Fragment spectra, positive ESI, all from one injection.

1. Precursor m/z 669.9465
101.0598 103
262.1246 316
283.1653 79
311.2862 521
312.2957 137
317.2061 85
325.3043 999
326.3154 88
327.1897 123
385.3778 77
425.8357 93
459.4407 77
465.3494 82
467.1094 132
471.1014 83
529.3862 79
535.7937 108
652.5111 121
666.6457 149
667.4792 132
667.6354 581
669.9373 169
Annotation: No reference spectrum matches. No confident formula. Small ions: 101.0598 C5H9O2+. Elutes at 34.6 min.

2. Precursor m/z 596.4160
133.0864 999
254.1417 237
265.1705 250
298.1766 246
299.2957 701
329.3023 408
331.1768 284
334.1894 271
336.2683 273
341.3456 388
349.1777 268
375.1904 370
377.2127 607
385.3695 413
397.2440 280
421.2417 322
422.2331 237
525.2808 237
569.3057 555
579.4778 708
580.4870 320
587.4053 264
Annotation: Best ion formula, uncertain: C33H58NO8+. Elutes at 34.7 min.

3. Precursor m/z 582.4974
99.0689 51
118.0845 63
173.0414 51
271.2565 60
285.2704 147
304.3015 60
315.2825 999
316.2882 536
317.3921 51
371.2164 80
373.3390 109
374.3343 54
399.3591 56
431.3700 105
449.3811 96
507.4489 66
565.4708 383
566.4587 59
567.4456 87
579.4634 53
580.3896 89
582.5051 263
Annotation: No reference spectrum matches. No confident formula. Neutral losses: NH3 to 565.4708. Small ions: 118.0845 C5H12NO2+. Elutes at 32.9 min.

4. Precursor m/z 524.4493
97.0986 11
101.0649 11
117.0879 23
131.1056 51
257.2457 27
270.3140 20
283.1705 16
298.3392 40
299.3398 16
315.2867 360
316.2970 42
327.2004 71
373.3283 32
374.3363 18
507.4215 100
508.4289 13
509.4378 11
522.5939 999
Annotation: Best ion formula, uncertain: C28H62NO7+. Some main peaks are unassigned, so the spectrum may be mixed. Elutes at 32.2 min.

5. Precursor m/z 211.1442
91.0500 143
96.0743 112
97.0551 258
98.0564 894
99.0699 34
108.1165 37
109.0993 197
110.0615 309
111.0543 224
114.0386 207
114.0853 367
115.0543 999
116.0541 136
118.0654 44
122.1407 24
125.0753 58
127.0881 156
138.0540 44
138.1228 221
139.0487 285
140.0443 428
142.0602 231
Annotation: Best ion formula, uncertain: C11H19N2O2+. Some main peaks are unassigned, so the spectrum may be mixed. Elutes at 42.9 min.

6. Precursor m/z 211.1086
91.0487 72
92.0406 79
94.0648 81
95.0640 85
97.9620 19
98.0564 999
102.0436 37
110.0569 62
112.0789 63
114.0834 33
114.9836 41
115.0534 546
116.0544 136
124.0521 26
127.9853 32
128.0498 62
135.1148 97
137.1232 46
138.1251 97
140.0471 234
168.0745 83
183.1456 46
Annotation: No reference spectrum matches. No confident formula. Small ions: 115.0534 C9H7+, 94.0648 C6H8N+. Elutes at 40.2 min.

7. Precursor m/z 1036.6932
283.1983 32
311.1950 40
328.1866 87
342.2014 58
352.2460 129
353.2461 35 C24H33O2+
370.2585 123
395.2654 47
396.2608 28
413.2704 32
441.2663 116
442.2658 33
465.3255 85
483.3378 127
484.3430 65
554.3524 30
596.4285 61
597.4310 27
685.4488 94
686.4417 47
711.4413 28
1036.6874 999 precursor
Annotation: [M+H]+ of C53H93N7O13; a weak lead is Pumilacidin B, CC(C)CCCCCCCCCC1CC(=O)NC(CCC(=O)O)C(=O)NC(CC(C)C)C(=O)NC(CC(C)C)C(=O)NC(CC(C)C)C(=O)NC(CC(=O)O)C(=O)NC(CC(C)C)C(=O)NC(C(C)C)C(=O)O1 or something close to it. Elutes at 32.1 min.

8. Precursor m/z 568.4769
117.0900 20
133.0843 117
269.2819 27
283.1722 43 C12H27O7+
309.1886 20
313.3091 166
314.3122 32
327.2018 349 C14H31O8+
328.2041 42
329.2082 11
357.3350 121
358.3364 35
419.3683 17
463.3935 52
464.3978 11
507.4232 46 C28H59O7+ (loss of C2H7NO)
508.4225 13
551.4497 999 C30H63O8+ (loss of NH3)
552.4519 335
553.4515 70
554.4637 11
568.4770 248 precursor
Annotation: [M+NH4]+ of C30H62O8; a weak lead is CCCCCCCCCCCCCCCCOCCOCCOCCOCCOCCOCCOCCO or something close to it. Likely class: Organooxygen compounds. Elutes at 33.0 min.
Chance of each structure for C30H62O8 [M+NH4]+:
  CCCCCCCCCCCCCCCCOCCOCCOCCOCCOCCOCCOCCO (0.52)
  CCCCCCCCC(CCCCCC)COCCOCCOCCOCCOCCOCCOCCO (0.04)
  other (0.44)

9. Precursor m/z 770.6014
95.0830 10
101.0548 9
109.1008 14 C8H13+
111.1155 18 C8H15+
130.1588 16
133.0856 21 C6H13O3+
283.1713 8
309.1938 16
339.3188 51
353.2090 14 C23H29O3+
383.3464 29
384.3515 17
397.2376 11
441.2744 9
503.2950 17
621.4908 9
709.5508 11
753.5688 216 C40H81O12+ (loss of NH3)
754.5770 107
755.5747 28
765.7831 22
770.5958 999 precursor
Annotation: Ion C40H84NO12+, likely [M+NH4]+ of C40H80O12; structure open. Elutes at 32.9 min.
Chance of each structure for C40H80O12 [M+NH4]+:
  CCCCCCCCC=CCCCCCCCCOCCOCCOCCOCCOCCOCCOCCOCCOCCOCCOCCO (in silico) (0.15)
  other (0.85)

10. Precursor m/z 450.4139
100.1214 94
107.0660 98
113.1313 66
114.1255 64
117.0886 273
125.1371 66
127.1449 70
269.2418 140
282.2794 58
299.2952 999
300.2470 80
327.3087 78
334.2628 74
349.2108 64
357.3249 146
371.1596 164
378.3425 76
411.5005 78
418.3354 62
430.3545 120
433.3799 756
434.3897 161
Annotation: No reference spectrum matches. No confident formula. Small ions: 113.1313 C8H17+. Elutes at 34.5 min.

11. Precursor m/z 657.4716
101.0585 999 C5H9O2+
102.0582 58
117.0877 49
135.0885 32
211.7926 41
294.1947 33
294.6970 35
298.7106 42
333.2211 107 C24H29O+
351.2463 42
371.2318 42
425.2957 44
431.2628 42
460.5347 37
487.2959 36
508.3603 37
529.3363 57
582.4150 32
639.5184 67
640.5043 80
654.4862 36
655.5119 82
Annotation: Best ion formula, uncertain: C40H65O7+. Elutes at 33.9 min.

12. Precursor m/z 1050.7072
295.2447 45 C11H31N6O3+
297.1845 49
342.2028 256
343.2136 44
352.2501 176
360.2130 45
370.2564 158
371.3009 52 C19H39N4O3+
409.2891 60
455.2938 190
456.2869 44
465.3213 95
473.2886 41
483.3484 152
484.3481 40
540.3725 61
578.4224 54
596.4251 88
597.4158 45
699.4668 100
700.4610 82
1050.7001 999 precursor
Annotation: Ion C54H96N7O13+, likely [M+H]+ of C54H95N7O13; structure open. Elutes at 31.5 min.
Chance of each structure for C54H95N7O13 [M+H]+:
  [Ile4,7]Surfactin, CCCCCCCCCCCCC1CC(=O)NC(CCC(=O)O)C(=O)NC(CC(C)C)C(=O)NC(CC(C)C)C(=O)NC(C(C)CC)C(=O)NC(CC(=O)O)C(=O)NC(CC(C)C)C(=O)NC(C(C)CC)C(=O)O1 (0.19)
  CCC(C)CCCCCCCCCCC(=O)N1C(=O)C(C(C)CC)NC(=O)C(CC(C)C)NC(=O)C(CC(=O)O)NC(=O)C(CC(C)C)NC(=O)C(CC(C)C)NC(=O)C(CC(C)C)NC(=O)C1C(O)CC(=O)O (0.03)
  CC(C)CCCCCCCCCC1CC(=O)NC(CCC(=O)O)C(=O)NC(CC(C)C)C(=O)NC(CC(C)C)C(=O)NC(CC(C)C)C(=O)NC(CC(=O)O)C(=O)NC(CC(C)C)C(=O)NC(CC(C)C)C(=O)O1 (in silico) (0.03)
  other (0.75)

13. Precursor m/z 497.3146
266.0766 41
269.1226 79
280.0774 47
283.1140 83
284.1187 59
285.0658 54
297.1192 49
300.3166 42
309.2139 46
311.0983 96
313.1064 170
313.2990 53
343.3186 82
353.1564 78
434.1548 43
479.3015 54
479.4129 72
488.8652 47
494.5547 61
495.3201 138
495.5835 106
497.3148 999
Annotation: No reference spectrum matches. No confident formula. Neutral losses: H2O to 479.3015. Elutes at 34.0 min.

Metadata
Sample origin: Streptomyces
Instrument: micrOTOF-Q II
Sample: setting: deep sea; insecticidal activity class: C; method: C18 reverse phase, ESI positive, micrOTOF-Q II; material: bacterial culture extract; extract: ethyl acetate; medium: A1 liquid medium
Data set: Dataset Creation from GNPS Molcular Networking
Tags: Marine, Bacteria
MassIVE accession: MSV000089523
